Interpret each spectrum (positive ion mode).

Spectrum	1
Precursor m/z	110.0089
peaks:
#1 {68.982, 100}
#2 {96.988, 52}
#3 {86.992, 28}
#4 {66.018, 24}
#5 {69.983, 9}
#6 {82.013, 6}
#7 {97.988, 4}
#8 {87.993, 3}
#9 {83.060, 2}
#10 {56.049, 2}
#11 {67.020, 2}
Reads as magnesium adduct ion (MgC3H4NO2+). Confidence 0.73. Retention time: 1.0 min.

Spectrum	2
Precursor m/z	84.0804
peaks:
#1 {84.080, 100} "C5H10N+ (precursor)"
#2 {56.049, 19} "C3H6N+"
#3 {67.054, 16} "C5H7+"
#4 {69.057, 16}
#5 {56.964, 6}
#6 {82.064, 6}
#7 {55.054, 5} "C4H7+"
#8 {68.049, 5} "C4H6N+"
#9 {63.022, 4}
#10 {54.033, 3} "C3H4N+"
#11 {72.027, 3}
#12 {65.039, 2}
#13 {71.951, 2}
#14 {63.004, 2}
Ion C5H10N+, likely [M+H]+ of C5H9N; structure open. This scan alone may not settle the call. Confidence 0.75. Retention time: 1.1 min.
Possible structures for C5H9N [M+H]+ (probability): Pentanenitrile, CCCCC#N 0.19; 1-Piperideine, C1=NCCCC1 0.09; 2,3-dimethylcycloprop-2-en-1-amine, CC1=C(C)C1N 0.03; none of these 0.69

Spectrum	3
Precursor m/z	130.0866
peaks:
#1 {84.080, 100} "C5H10N+"
#2 {112.112, 21}
#3 {130.087, 14} "C6H12NO2+ (precursor)"
#4 {56.049, 6} "C3H6N+"
#5 {85.084, 5}
#6 {70.979, 4}
#7 {84.958, 4}
#8 {72.080, 3}
#9 {69.983, 3}
#10 {111.010, 2}
#11 {98.985, 2}
#12 {70.065, 2}
#13 {113.116, 2}
Ion C6H12NO2+, likely [M+H]+ of C6H11NO2; structure open. This scan alone may not settle the call. Confidence 0.88. Retention time: 1.1 min.
Possible structures for C6H11NO2 [M+H]+ (probability): Pipecolic acid, O=C(O)C1CCCCN1 0.23; none of these 0.77

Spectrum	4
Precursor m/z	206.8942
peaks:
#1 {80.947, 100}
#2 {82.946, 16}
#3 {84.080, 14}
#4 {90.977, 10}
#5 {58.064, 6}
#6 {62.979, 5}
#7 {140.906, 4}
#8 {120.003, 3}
Reads as inorganic or metal-containing ion. Confidence 0.80. Retention time: 1.1 min.

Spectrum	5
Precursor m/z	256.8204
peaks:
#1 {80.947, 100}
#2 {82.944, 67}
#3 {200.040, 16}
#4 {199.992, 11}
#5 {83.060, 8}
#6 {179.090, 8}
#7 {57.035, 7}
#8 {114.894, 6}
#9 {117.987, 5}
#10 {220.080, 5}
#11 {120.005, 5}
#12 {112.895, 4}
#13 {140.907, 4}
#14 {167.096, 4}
Reads as inorganic or metal-containing ion. Confidence 0.80. Retention time: 1.2 min.

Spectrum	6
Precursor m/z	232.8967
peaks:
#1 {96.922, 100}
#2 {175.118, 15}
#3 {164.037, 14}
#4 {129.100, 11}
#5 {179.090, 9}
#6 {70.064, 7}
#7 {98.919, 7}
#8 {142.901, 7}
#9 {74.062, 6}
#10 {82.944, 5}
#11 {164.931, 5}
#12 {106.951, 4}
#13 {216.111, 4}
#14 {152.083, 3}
Reads as inorganic or metal-containing ion. Confidence 0.80. Retention time: 1.2 min.

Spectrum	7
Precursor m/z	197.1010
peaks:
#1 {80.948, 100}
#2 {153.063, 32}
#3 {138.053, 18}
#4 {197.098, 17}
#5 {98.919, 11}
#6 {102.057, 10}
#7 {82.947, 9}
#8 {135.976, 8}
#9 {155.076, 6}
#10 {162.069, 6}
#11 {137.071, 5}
The ion is C6H14N4NaO2+. This scan alone may not settle the call. Some main peaks are unassigned, so the spectrum may be mixed. Retention time: 1.2 min.

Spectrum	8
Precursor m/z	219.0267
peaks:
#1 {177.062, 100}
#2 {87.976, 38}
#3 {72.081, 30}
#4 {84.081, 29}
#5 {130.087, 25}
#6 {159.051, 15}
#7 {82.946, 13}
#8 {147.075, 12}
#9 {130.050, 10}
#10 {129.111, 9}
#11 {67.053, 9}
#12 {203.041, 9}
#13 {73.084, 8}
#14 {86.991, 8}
Low-mass fragments fit 130.050 C5H8NO3+. Retention time: 1.2 min.

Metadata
Sample origin: Pseudomonas aeruginosa
Instrument: timsTOF Pro
Strain: isolate ZG302383
Material: bacterial cell pellet
Medium: LB medium
Extract: methanol
Method: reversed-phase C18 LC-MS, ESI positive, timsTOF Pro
Time: grown to OD600 about 2
Study: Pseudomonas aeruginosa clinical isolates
